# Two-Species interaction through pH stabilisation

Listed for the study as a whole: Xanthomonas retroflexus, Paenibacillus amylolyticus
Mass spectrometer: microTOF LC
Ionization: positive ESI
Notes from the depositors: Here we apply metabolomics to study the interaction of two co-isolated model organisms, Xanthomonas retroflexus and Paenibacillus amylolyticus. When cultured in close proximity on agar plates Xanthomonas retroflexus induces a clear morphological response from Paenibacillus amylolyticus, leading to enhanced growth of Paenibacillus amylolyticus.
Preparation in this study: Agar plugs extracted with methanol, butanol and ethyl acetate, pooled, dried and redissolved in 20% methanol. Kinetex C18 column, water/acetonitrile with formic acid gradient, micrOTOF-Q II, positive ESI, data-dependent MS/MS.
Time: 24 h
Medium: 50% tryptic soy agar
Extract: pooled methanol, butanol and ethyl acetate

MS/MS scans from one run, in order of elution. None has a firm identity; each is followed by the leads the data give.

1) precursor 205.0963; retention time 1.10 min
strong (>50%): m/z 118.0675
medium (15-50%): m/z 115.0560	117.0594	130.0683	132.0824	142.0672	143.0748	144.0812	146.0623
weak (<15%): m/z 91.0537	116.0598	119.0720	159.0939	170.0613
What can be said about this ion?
Likely Tryptophan, NC(Cc1c[nH]c2ccccc12)C(=O)O (C11H12N2O2, [M+H]+). Confidence 0.72.
Peak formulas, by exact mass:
- 91.0537: C7H7+ loss of C4H6N2O2
- 115.0560: C9H7+ loss of C2H6N2O2
- 118.0675: C8H8N+ loss of C3H5NO2
- 132.0824: C9H10N+ loss of C2H3NO2
- 142.0672: C10H8N+ loss of CH5NO2
- 144.0812: C10H10N+ loss of CH3NO2
- 146.0623: C9H8NO+ loss of C2H5NO
- 159.0939: C10H11N2+ tryptophan immonium
- 170.0613: C11H8NO+ loss of H2O + NH3
Possible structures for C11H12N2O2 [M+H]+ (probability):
- Tryptophan, NC(Cc1c[nH]c2ccccc12)C(=O)O (72%)
- none of these (28%)

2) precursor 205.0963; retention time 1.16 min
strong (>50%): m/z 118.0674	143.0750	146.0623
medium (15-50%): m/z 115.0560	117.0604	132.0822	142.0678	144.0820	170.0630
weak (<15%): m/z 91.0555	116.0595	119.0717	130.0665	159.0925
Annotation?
Likely Tryptophan, NC(Cc1c[nH]c2ccccc12)C(=O)O (C11H12N2O2, [M+H]+). Confidence 0.72.
Peak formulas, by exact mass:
- 91.0555: C7H7+ loss of C4H6N2O2
- 115.0560: C9H7+ loss of C2H6N2O2
- 118.0674: C8H8N+ loss of C3H5NO2
- 130.0665: C9H8N+ indolylmethyl (quinolinium)
- 132.0822: C9H10N+ loss of C2H3NO2
- 142.0678: C10H8N+ loss of CH5NO2
- 144.0820: C10H10N+ loss of CH3NO2
- 146.0623: C9H8NO+ loss of C2H5NO
- 159.0925: C10H11N2+ tryptophan immonium
- 170.0630: C11H8NO+ loss of H2O + NH3
Possible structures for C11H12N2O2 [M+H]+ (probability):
- Tryptophan, NC(Cc1c[nH]c2ccccc12)C(=O)O (72%)
- none of these (28%)

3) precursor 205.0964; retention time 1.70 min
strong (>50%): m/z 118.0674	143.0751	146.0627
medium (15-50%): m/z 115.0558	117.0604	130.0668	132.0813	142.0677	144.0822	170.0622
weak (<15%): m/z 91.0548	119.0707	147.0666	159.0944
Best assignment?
Likely Tryptophan, NC(Cc1c[nH]c2ccccc12)C(=O)O (C11H12N2O2, [M+H]+). Confidence 0.72.
Peak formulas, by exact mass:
- 91.0548: C7H7+ loss of C4H6N2O2
- 115.0558: C9H7+ loss of C2H6N2O2
- 118.0674: C8H8N+ loss of C3H5NO2
- 130.0668: C9H8N+ indolylmethyl (quinolinium)
- 132.0813: C9H10N+ loss of C2H3NO2
- 142.0677: C10H8N+ loss of CH5NO2
- 144.0822: C10H10N+ loss of CH3NO2
- 146.0627: C9H8NO+ loss of C2H5NO
- 159.0944: C10H11N2+ tryptophan immonium
- 170.0622: C11H8NO+ loss of H2O + NH3
Possible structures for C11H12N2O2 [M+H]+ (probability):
- Tryptophan, NC(Cc1c[nH]c2ccccc12)C(=O)O (72%)
- none of these (28%)

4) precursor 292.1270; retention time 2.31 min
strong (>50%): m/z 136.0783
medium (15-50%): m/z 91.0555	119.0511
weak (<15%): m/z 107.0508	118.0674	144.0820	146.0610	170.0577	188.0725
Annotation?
Best ion formula, uncertain: C14H18N3O4+. This scan alone may not settle the call. Confidence 0.67.
Peak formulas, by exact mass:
- 91.0555: C7H7+
- 107.0508: C7H7O+ loss of C7H11N3O3
- 118.0674: C8H8N+ loss of C6H10N2O4
- 119.0511: C8H7O+ loss of C6H11N3O3
- 136.0783: C8H10NO+ loss of C6H8N2O3
- 144.0820: C10H10N+ loss of C4H8N2O4
- 146.0610: C9H8NO+ loss of C5H10N2O3
- 170.0577: C6H8N3O3+ loss of C8H10O
- 188.0725: C11H10NO2+ loss of C3H8N2O2
Possible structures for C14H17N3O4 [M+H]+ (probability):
- NC(CO)C(=O)NC(Cc1c[nH]c2ccccc12)C(=O)O (15%)
- none of these (85%)

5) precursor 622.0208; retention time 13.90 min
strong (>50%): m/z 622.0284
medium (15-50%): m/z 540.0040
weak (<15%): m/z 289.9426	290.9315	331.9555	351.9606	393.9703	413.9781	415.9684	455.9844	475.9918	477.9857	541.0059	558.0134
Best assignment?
Reads as inorganic or metal-containing ion. This scan alone may not settle the call. Confidence 0.77.
